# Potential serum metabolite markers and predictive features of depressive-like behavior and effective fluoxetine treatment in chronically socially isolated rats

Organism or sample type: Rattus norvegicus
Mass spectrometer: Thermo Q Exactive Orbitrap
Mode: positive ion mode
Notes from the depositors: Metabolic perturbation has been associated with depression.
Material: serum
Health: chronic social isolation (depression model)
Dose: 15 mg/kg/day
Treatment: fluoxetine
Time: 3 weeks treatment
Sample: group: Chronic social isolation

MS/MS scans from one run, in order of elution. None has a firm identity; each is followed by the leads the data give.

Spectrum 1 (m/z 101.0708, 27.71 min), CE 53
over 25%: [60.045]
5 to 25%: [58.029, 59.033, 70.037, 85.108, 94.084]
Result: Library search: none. Candidate ion formulas, none certain: C4H9N2O+ (score 0.32, explains 55%). The spectrum may be mixed.

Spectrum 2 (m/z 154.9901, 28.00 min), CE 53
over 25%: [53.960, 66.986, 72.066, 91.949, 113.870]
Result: Likely inorganic or metal-containing ion.

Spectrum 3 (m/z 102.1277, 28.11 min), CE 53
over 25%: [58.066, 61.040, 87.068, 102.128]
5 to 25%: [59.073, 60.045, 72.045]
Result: C6H16N+; most likely C6H15N as [M+H]+. No structure assigned. Much of the strong signal is not assigned to this ion. The spectrum may be mixed.

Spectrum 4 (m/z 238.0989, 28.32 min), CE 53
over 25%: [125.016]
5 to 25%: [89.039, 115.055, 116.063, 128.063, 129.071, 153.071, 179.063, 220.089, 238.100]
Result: Likely Ketamine, CNC1(c2ccccc2Cl)CCCCC1=O (C13H16ClNO, [M+H]+). Likely class: Benzene and substituted derivatives.
Annotated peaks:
- 238.100: C13H17ClNO+ (precursor)
- 220.089: C13H15ClN+
- 179.063: C11H12Cl+
- 129.071: C10H9+
- 128.063: C10H8+•
- 125.016: C7H6Cl+ chlorobenzyl
- 115.055: C9H7+
- 89.039: C7H5+
Candidates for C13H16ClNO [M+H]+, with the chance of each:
- Ketamine, CNC1(c2ccccc2Cl)CCCCC1=O: 85%
- 1-(2-chlorophenyl)-2-methyliminocyclohexan-1-ol, CN=C1CCCCC1(O)c1ccccc1Cl: 4%
- something else: 11%

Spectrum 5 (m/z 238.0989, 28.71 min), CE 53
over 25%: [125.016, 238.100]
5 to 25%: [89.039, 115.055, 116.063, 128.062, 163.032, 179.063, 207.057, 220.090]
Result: Likely Ketamine, CNC1(c2ccccc2Cl)CCCCC1=O (C13H16ClNO, [M+H]+).
Annotated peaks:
- 238.100: C13H17ClNO+ (precursor)
- 220.090: C13H15ClN+
- 179.063: C11H12Cl+
- 163.032: C10H8Cl+
- 128.062: C10H8+•
- 125.016: C7H6Cl+ chlorobenzyl
- 115.055: C9H7+
- 89.039: C7H5+
Candidates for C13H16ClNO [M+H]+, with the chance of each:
- Ketamine, CNC1(c2ccccc2Cl)CCCCC1=O: 86%
- 1-(2-chlorophenyl)-2-methyliminocyclohexan-1-ol, CN=C1CCCCC1(O)c1ccccc1Cl: 4%
- something else: 10%

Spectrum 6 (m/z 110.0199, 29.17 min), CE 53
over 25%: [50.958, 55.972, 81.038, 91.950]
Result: Likely inorganic or metal-containing ion.

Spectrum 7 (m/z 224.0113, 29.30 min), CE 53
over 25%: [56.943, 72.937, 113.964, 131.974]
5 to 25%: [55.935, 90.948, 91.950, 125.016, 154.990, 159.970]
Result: Likely inorganic or metal-containing ion. The spectrum may be mixed.

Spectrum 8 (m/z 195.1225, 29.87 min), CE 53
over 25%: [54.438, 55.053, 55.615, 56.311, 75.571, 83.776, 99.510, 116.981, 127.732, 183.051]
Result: Ion formula probably C8H19O5+. Much of the strong signal is not assigned to this ion.

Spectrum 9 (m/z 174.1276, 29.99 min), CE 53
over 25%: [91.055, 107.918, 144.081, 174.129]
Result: C12H16N+; most likely C12H15N as [M+H]+. No structure assigned.
Annotated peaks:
- 174.129: C12H16N+ (precursor)
- 144.081: C10H10N+
- 91.055: C7H7+
Candidates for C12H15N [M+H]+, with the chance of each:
- C#CCNC(C)Cc1ccccc1: 27%
- something else: 73%

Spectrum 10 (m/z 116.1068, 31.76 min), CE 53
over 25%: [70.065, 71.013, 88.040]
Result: Ion formula C6H14NO+; adduct and structure open. The spectrum may be mixed.

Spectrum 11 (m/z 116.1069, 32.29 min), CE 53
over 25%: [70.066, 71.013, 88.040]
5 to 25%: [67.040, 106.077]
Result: Ion formula C6H14NO+; adduct and structure open. The spectrum may be mixed.

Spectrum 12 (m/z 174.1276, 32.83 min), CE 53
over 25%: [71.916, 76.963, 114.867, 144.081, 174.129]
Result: Ion formula probably C12H16N+.

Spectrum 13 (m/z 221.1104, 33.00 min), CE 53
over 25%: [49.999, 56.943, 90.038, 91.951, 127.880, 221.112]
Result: Xylazine, Cc1cccc(C)c1NC1=NCCCS1; C12H16N2S, [M+H]+. No standard was run. Much of the strong signal is not assigned to this ion.
